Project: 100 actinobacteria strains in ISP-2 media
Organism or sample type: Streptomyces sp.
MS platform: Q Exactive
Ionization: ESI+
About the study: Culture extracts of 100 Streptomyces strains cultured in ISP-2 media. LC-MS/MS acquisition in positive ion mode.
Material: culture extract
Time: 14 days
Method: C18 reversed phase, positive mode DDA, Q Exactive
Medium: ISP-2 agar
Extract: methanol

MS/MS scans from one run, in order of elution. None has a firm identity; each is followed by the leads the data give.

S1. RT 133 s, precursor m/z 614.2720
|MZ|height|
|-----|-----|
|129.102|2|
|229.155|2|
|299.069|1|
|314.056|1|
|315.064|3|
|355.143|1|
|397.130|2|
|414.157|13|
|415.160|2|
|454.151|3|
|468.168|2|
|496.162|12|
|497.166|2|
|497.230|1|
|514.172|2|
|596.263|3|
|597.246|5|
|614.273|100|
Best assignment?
Neutral losses: NH3 to 597.246. By mass alone: 129.102 C6H13N2O+.

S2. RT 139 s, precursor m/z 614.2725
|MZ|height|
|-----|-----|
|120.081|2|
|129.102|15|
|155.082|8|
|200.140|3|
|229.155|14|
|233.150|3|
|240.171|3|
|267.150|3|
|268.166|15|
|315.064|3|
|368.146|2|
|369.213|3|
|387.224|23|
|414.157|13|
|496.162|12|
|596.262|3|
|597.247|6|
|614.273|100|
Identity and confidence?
Neutral losses: NH3 to 597.247, H2O to 596.262. By mass alone: 155.082 C7H11N2O2+, 129.102 C6H13N2O+, 120.081 C8H10N+. Ranked ion formulas (unconfirmed): C32H36N7O6+ 0.44; C31H40N3O10+ 0.26.

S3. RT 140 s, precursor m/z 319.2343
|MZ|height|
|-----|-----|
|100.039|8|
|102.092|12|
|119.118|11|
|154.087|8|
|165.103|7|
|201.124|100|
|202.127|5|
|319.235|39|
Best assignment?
C14H31N4O4+; most likely C14H30N4O4 as [M+H]+. No structure assigned.
Annotated peaks: 319.235 C14H31N4O4+ (precursor) | 201.124 C9H17N2O3+ | 165.103 C9H13N2O+ | 154.087 C8H12NO2+ | 119.118 C5H15N2O+ | 102.092 C5H12NO+ | 100.039 C4H6NO2+
Possible structures for C14H30N4O4 [M+H]+ (probability): NCCCCCN(O)C(=O)CCC(=O)NCCCCCNO (in silico): 17% | NCCCCCN(O)C(=O)CCC(=O)N(O)CCCCCN (in silico): 4% | not listed: 79%

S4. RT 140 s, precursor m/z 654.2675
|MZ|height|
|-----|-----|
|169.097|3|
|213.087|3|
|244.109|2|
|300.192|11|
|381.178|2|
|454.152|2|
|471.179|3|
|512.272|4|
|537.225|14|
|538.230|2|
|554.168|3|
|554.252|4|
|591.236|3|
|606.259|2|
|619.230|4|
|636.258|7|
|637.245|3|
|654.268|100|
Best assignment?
Neutral losses: H2O to 636.258, H2O + NH3 to 619.230. Ranked ion formulas (unconfirmed): C34H44N3O6S2+ 0.52; C34H36N7O7+ 0.21. The first would be C34H43N3O6S2 as [M+H]+. Under C34H44N3O6S2+: peaks explained: 636.258 C34H42N3O5S2+, 619.230 C34H39N2O5S2+, 591.236 C33H39N2O4S2+, 554.252 C30H40N3O3S2+, 554.168 C29H32NO6S2+, 537.225 C30H37N2O3S2+, 512.272 C32H38N3OS+, 454.152 C25H28NO3S2+, 381.178 C17H33O5S2+, 300.192 C14H26N3O4+, 244.109 C13H14N3O2+, 213.087 C9H13N2O4+, 169.097 C8H13N2O2+.

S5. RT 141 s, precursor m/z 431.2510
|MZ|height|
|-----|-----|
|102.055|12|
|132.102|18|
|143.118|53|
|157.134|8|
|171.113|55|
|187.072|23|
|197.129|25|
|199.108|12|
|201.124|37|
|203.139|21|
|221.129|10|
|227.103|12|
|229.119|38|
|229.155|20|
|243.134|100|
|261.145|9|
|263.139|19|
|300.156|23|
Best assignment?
C19H35N4O7+; most likely C19H34N4O7 as [M+H]+. No structure assigned.
Annotated peaks: 300.156 C13H22N3O5+ | 261.145 C11H21N2O5+ | 243.134 C11H19N2O4+ | 229.155 C11H21N2O3+ | 229.119 C10H17N2O4+ | 227.103 C10H15N2O4+ | 221.129 C12H17N2O2+ | 203.139 C9H19N2O3+ | 201.124 C9H17N2O3+ | 199.108 C9H15N2O3+ | 197.129 C10H17N2O2+ | 187.072 C7H11N2O4+ | 171.113 C8H15N2O2+ | 157.134 C8H17N2O+ | 143.118 C7H15N2O+ | 132.102 C6H14NO2+ | 102.055 C4H8NO2+

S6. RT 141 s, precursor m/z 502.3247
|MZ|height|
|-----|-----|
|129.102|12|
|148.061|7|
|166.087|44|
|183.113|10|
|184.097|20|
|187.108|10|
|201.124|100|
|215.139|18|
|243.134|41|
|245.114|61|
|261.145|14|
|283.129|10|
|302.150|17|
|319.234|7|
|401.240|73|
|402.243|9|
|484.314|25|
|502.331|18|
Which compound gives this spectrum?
Tentatively NCCCCCN(O)C(=O)CCC(=O)NCCCCCN(O)C(=O)CCC(=O)NCCCCC=O or a related isomer (C23H43N5O7, [M+H]+).
Annotated peaks: 484.314 C23H42N5O6+ | 401.240 C18H33N4O6+ | 319.234 C14H31N4O4+ | 283.129 C13H19N2O5+ | 261.145 C11H21N2O5+ | 245.114 C10H17N2O5+ | 243.134 C11H19N2O4+ | 215.139 C10H19N2O3+ | 201.124 C9H17N2O3+ | 187.108 C8H15N2O3+ | 184.097 C9H14NO3+ | 183.113 C9H15N2O2+ | 166.087 C9H12NO2+ | 148.061 C5H10NO4+ | 129.102 C6H13N2O+
Possible structures for C23H43N5O7 [M+H]+ (probability): NCCCCCN(O)C(=O)CCC(=O)NCCCCCN(O)C(=O)CCC(=O)NCCCCC=O: 29% | not listed: 71%

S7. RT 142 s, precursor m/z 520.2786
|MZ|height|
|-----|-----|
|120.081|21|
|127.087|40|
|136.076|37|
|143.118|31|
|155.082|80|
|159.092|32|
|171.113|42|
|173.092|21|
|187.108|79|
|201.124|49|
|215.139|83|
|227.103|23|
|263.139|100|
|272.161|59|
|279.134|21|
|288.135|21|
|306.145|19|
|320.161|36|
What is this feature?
By mass alone: 173.092 C7H13N2O3+, 171.113 C8H15N2O2+, 159.092 C10H11N2+, 155.082 C7H11N2O2+, 143.118 C7H15N2O+, 136.076 C8H10NO+, 127.087 C6H11N2O+, 120.081 C8H10N+. Ranked ion formulas (unconfirmed): C28H39N3NaO5+ 0.08.

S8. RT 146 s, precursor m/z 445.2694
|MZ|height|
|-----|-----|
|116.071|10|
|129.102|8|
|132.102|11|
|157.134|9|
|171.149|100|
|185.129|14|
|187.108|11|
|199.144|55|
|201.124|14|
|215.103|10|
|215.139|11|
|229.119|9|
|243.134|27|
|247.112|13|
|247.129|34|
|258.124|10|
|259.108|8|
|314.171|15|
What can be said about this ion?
By mass alone: 171.149 C9H19N2O+, 157.134 C8H17N2O+, 132.102 C6H14NO2+, 129.102 C6H13N2O+, 116.071 C5H10NO2+. Ranked ion formulas (unconfirmed): C25H37N2O5+ 0.14.

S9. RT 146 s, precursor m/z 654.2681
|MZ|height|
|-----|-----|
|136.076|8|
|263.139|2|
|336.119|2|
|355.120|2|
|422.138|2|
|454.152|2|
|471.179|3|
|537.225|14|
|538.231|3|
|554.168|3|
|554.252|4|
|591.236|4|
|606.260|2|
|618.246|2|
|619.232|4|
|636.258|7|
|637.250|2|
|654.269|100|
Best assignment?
Neutral losses: H2O to 636.258, H2O + NH3 to 619.232, 2 H2O to 618.246. By mass alone: 136.076 C8H10NO+.

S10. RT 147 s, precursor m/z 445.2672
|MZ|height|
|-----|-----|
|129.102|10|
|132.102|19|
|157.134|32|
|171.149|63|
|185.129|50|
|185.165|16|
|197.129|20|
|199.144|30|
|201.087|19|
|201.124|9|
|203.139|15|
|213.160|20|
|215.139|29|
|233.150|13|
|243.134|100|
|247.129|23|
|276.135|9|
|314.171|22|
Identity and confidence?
C20H37N4O7+; most likely C20H36N4O7 as [M+H]+. No structure assigned. A better scan would help confirm this.
Annotated peaks: 314.171 C14H24N3O5+ | 247.129 C10H19N2O5+ | 243.134 C11H19N2O4+ | 233.150 C10H21N2O4+ | 215.139 C10H19N2O3+ | 213.160 C11H21N2O2+ | 203.139 C9H19N2O3+ | 201.124 C9H17N2O3+ | 201.087 C8H13N2O4+ | 199.144 C10H19N2O2+ | 197.129 C10H17N2O2+ | 185.165 C10H21N2O+ | 185.129 C9H17N2O2+ | 171.149 C9H19N2O+ | 157.134 C8H17N2O+ | 132.102 C6H14NO2+ | 129.102 C6H13N2O+

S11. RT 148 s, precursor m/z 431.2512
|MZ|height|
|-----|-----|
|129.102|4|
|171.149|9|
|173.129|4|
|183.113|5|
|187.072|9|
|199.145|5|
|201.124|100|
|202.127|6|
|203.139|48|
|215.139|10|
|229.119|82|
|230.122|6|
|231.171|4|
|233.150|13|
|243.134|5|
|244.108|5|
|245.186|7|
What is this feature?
C19H35N4O7+; most likely C19H34N4O7 as [M+H]+. No structure assigned. A better scan would help confirm this.
Annotated peaks: 245.186 C12H25N2O3+ | 243.134 C11H19N2O4+ | 233.150 C10H21N2O4+ | 231.171 C11H23N2O3+ | 229.119 C10H17N2O4+ | 215.139 C10H19N2O3+ | 203.139 C9H19N2O3+ | 201.124 C9H17N2O3+ | 199.145 C10H19N2O2+ | 187.072 C7H11N2O4+ | 183.113 C9H15N2O2+ | 173.129 C8H17N2O2+ | 171.149 C9H19N2O+ | 129.102 C6H13N2O+

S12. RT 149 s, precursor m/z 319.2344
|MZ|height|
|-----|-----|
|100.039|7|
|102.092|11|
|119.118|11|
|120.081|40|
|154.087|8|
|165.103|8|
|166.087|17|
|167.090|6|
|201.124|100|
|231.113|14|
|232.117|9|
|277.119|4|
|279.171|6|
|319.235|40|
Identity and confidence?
C14H31N4O4+; most likely C14H30N4O4 as [M+H]+. No structure assigned. A better scan would help confirm this.
Annotated peaks: 319.235 C14H31N4O4+ (precursor) | 201.124 C9H17N2O3+ | 166.087 C9H12NO2+ | 165.103 C9H13N2O+ | 154.087 C8H12NO2+ | 120.081 C8H10N+ | 119.118 C5H15N2O+ | 102.092 C5H12NO+ | 100.039 C4H6NO2+
Possible structures for C14H30N4O4 [M+H]+ (probability): NCCCCCN(O)C(=O)CCC(=O)NCCCCCNO (in silico): 14% | NCCCCCN(O)C(=O)CCC(=O)N(O)CCCCCN (in silico): 3% | not listed: 83%

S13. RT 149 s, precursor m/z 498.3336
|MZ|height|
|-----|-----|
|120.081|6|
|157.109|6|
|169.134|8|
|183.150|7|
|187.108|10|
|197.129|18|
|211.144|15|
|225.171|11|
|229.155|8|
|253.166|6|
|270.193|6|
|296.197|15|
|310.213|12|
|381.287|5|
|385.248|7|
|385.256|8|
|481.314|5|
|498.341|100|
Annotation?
By mass alone: 169.134 C9H17N2O+, 157.109 C6H13N4O+, 120.081 C8H10N+.

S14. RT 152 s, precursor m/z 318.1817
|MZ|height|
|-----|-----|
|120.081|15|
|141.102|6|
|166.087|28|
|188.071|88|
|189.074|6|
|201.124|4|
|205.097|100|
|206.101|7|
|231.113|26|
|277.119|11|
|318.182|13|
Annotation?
[M+H]+ of C17H23N3O3; probably H-ile-trp-oh, CCC(C)C(N)C(=O)NC(Cc1c[nH]c2ccccc12)C(=O)O or a near isomer. Likely class: Carboxylic acids and derivatives.
Annotated peaks: 318.182 C17H24N3O3+ (precursor) | 231.113 C13H15N2O2+ | 205.097 C11H13N2O2+ | 201.124 C9H17N2O3+ | 188.071 C11H10NO2+ | 166.087 C9H12NO2+ | 141.102 C7H13N2O+ | 120.081 C8H10N+

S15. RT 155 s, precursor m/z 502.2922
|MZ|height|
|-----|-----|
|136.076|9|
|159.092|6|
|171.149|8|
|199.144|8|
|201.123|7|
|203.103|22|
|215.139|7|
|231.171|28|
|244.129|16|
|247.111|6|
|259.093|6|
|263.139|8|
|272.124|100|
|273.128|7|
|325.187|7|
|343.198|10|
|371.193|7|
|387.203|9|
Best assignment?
By mass alone: 171.149 C9H19N2O+, 159.092 C10H11N2+, 136.076 C8H10NO+.

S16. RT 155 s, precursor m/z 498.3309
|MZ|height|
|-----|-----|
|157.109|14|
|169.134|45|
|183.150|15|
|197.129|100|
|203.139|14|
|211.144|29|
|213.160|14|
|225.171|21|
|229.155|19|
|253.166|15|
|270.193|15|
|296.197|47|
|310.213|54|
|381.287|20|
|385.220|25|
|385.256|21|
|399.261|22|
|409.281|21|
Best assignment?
By mass alone: 169.134 C9H17N2O+, 157.109 C6H13N4O+.

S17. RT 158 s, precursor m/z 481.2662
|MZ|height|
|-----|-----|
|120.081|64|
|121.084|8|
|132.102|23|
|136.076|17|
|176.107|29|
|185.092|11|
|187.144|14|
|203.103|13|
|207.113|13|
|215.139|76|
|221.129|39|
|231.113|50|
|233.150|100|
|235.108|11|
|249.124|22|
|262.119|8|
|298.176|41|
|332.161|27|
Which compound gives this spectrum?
By mass alone: 136.076 C8H10NO+, 132.102 C6H14NO2+, 120.081 C8H10N+. Ranked ion formulas (unconfirmed): C23H37N4O7+ 0.38.

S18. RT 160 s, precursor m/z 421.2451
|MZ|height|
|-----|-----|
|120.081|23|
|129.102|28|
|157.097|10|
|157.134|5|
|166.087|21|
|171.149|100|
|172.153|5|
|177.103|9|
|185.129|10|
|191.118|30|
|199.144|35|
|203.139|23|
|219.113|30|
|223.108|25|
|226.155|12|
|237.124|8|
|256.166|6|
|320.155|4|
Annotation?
C21H33N4O5+; most likely C21H32N4O5 as [M+H]+. No structure assigned.
Annotated peaks: 256.166 C12H22N3O3+ | 237.124 C12H17N2O3+ | 226.155 C11H20N3O2+ | 223.108 C11H15N2O3+ | 219.113 C12H15N2O2+ | 203.139 C9H19N2O3+ | 199.144 C10H19N2O2+ | 191.118 C11H15N2O+ | 185.129 C9H17N2O2+ | 177.103 C10H13N2O+ | 171.149 C9H19N2O+ | 166.087 C9H12NO2+ | 157.134 C8H17N2O+ | 157.097 C7H13N2O2+ | 129.102 C6H13N2O+ | 120.081 C8H10N+

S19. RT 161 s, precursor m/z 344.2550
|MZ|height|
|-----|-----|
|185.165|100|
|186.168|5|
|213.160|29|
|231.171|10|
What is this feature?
Tentatively Ile-Val-Leu, CCC(C)C(N)C(=O)NC(C(=O)NC(CC(C)C)C(=O)O)C(C)C or a related isomer (C17H33N3O4, [M+H]+). Likely class: Polypeptides.
Annotated peaks: 231.171 C11H23N2O3+ | 213.160 C11H21N2O2+ | 185.165 C10H21N2O+

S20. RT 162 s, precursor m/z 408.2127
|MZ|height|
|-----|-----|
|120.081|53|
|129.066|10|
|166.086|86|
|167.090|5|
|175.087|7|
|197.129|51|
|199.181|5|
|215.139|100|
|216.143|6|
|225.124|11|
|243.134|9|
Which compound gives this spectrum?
Tentatively Glu-Ile-Phe, CCC(C)C(NC(=O)C(N)CCC(=O)O)C(=O)NC(Cc1ccccc1)C(=O)O or a related isomer (C20H29N3O6, [M+H]+). Likely class: Polypeptides.
Annotated peaks: 243.134 C11H19N2O4+ | 225.124 C11H17N2O3+ | 215.139 C10H19N2O3+ | 199.181 C11H23N2O+ | 197.129 C10H17N2O2+ | 175.087 C10H11N2O+ | 166.086 C9H12NO2+ | 129.066 C5H9N2O2+ | 120.081 C8H10N+
Possible structures for C20H29N3O6 [M+H]+ (probability): Glu-Leu-Phe, CC(C)CC(NC(=O)C(N)CCC(=O)O)C(=O)NC(Cc1ccccc1)C(=O)O: 30% | Glu-Ile-Phe, CCC(C)C(NC(=O)C(N)CCC(=O)O)C(=O)NC(Cc1ccccc1)C(=O)O: 28% | not listed: 42%

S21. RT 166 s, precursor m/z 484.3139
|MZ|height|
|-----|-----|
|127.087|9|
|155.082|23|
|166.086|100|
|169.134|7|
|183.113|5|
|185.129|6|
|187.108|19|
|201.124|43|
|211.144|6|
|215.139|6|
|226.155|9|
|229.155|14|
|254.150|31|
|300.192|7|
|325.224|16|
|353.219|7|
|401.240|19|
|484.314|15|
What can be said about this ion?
Best ion formula, uncertain: C23H42N5O6+.
Annotated peaks: 484.314 C23H42N5O6+ (precursor) | 401.240 C18H33N4O6+ | 353.219 C17H29N4O4+ | 325.224 C16H29N4O3+ | 300.192 C14H26N3O4+ | 254.150 C12H20N3O3+ | 229.155 C11H21N2O3+ | 226.155 C11H20N3O2+ | 215.139 C10H19N2O3+ | 211.144 C11H19N2O2+ | 201.124 C9H17N2O3+ | 187.108 C8H15N2O3+ | 185.129 C9H17N2O2+ | 183.113 C9H15N2O2+ | 169.134 C9H17N2O+ | 166.086 C9H12NO2+ | 155.082 C7H11N2O2+ | 127.087 C6H11N2O+

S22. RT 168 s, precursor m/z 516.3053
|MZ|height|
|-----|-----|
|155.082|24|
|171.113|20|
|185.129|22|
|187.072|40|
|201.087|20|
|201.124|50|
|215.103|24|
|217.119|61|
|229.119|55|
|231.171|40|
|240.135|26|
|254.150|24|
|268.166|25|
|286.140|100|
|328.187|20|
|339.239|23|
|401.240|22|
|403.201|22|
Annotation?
Best ion formula, uncertain: C23H42N5O8+. A better scan would help confirm this.
Annotated peaks: 401.240 C18H33N4O6+ | 328.187 C15H26N3O5+ | 286.140 C12H20N3O5+ | 268.166 C13H22N3O3+ | 254.150 C12H20N3O3+ | 240.135 C11H18N3O3+ | 231.171 C11H23N2O3+ | 229.119 C10H17N2O4+ | 217.119 C9H17N2O4+ | 215.103 C9H15N2O4+ | 201.124 C9H17N2O3+ | 201.087 C8H13N2O4+ | 187.072 C7H11N2O4+ | 185.129 C9H17N2O2+ | 171.113 C8H15N2O2+ | 155.082 C7H11N2O2+

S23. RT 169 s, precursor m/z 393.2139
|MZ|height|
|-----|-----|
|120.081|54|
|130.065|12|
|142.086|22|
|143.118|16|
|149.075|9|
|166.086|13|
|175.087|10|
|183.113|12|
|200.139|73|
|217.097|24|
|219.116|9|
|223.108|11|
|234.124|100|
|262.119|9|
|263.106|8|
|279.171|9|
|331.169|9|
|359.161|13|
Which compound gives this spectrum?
C19H29N4O5+; most likely C19H28N4O5 as [M+H]+. No structure assigned.
Annotated peaks: 279.171 C15H23N2O3+ | 262.119 C13H16N3O3+ | 234.124 C12H16N3O2+ | 223.108 C11H15N2O3+ | 219.116 C17H15+ | 217.097 C12H13N2O2+ | 200.139 C9H18N3O2+ | 183.113 C9H15N2O2+ | 175.087 C10H11N2O+ | 166.086 C9H12NO2+ | 143.118 C7H15N2O+ | 142.086 C7H12NO2+ | 130.065 C9H8N+ | 120.081 C8H10N+
Possible structures for C19H28N4O5 [M+H]+ (probability): CC(C)CC(NC(=O)C(Cc1ccccc1)NC(=O)CNC(=O)CN)C(=O)O: 10% | Phe-Asn-Leu, CC(C)CC(NC(=O)C(CC(N)=O)NC(=O)C(N)Cc1ccccc1)C(=O)O: 8% | Asn-Leu-Phe, CC(C)CC(NC(=O)C(N)CC(N)=O)C(=O)NC(Cc1ccccc1)C(=O)O: 7% | Phe-Asn-Ile, CCC(C)C(NC(=O)C(CC(N)=O)NC(=O)C(N)Cc1ccccc1)C(=O)O: 7% | Asn-Phe-Leu, CC(C)CC(NC(=O)C(Cc1ccccc1)NC(=O)C(N)CC(N)=O)C(=O)O: 5% | not listed: 63%

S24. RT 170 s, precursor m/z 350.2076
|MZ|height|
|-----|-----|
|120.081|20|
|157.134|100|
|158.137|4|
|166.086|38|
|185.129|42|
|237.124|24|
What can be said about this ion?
Tentatively Ala-Leu-Phe, CC(C)CC(NC(=O)C(C)N)C(=O)NC(Cc1ccccc1)C(=O)O or a related isomer (C18H27N3O4, [M+H]+). Likely class: Polypeptides.
Annotated peaks: 237.124 C12H17N2O3+ | 185.129 C9H17N2O2+ | 166.086 C9H12NO2+ | 157.134 C8H17N2O+ | 120.081 C8H10N+

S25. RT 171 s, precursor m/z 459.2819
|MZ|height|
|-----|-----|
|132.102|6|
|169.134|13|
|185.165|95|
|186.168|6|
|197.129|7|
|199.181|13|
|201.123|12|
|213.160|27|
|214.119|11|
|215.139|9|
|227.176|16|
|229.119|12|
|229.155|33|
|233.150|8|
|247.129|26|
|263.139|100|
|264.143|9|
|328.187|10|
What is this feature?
C21H39N4O7+; most likely C21H38N4O7 as [M+H]+. No structure assigned. Likely class: Polypeptides.
Annotated peaks: 328.187 C15H26N3O5+ | 247.129 C10H19N2O5+ | 233.150 C10H21N2O4+ | 229.155 C11H21N2O3+ | 229.119 C10H17N2O4+ | 227.176 C12H23N2O2+ | 215.139 C10H19N2O3+ | 214.119 C9H16N3O3+ | 213.160 C11H21N2O2+ | 201.123 C9H17N2O3+ | 199.181 C11H23N2O+ | 197.129 C10H17N2O2+ | 185.165 C10H21N2O+ | 169.134 C9H17N2O+ | 132.102 C6H14NO2+
